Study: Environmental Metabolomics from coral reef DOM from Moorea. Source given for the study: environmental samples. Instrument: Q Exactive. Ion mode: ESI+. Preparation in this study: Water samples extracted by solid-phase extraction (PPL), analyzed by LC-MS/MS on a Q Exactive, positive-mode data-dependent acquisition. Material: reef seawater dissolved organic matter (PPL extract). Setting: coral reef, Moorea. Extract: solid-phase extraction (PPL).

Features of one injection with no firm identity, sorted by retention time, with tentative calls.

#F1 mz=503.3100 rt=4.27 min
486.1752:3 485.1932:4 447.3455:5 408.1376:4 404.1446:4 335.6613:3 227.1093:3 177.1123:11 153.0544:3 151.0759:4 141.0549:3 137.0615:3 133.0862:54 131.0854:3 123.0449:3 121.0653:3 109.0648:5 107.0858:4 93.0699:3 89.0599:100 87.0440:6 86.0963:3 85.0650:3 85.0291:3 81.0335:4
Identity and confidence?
Low-mass fragments fit 133.0862 C6H13O3+, 109.0648 C7H9O+, 89.0599 C4H9O2+, 87.0440 C4H7O2+. Possible markers: 133.0862 (polyethylene glycol unit), 89.0599 (polyethylene glycol unit).

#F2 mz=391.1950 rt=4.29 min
391.1926:100[C16H32NaO9+ (precursor)] 373.1737:2 373.1314:2 359.1588:1 355.1577:1 345.1339:1 329.1940:4[C15H30NaO6+] 327.1235:1 299.1317:1 285.1489:1 281.1516:1 261.1310:15[C10H22NaO6+] 259.1141:1 199.1121:1 185.0365:2 169.1014:1[C13H13+] 167.0340:1[C8H7O4+] 149.0235:12[C8H5O3+] 135.0804:1[C9H11O+] 123.0797:1[C8H11O+] 119.0857:1[C9H11+] 107.0852:1[C8H11+] 95.0491:1[C6H7O+] 93.0699:1[C7H9+] 87.0440:1[C4H7O2+] 85.0647:1[C5H9O+] 83.0492:1[C5H7O+] 81.0702:1[C6H9+]
What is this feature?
C16H32NaO9+; most likely C16H32O9 as [M+Na]+. No structure assigned. This ion alone may not settle the call.

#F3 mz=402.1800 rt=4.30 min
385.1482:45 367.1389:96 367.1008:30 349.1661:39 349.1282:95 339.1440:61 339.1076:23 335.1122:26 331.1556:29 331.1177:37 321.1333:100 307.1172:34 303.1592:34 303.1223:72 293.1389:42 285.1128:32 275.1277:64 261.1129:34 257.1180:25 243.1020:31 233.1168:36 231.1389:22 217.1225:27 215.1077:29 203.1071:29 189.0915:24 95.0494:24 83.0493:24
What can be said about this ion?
Likely calcium adduct ion: CaC17H32NO7+.
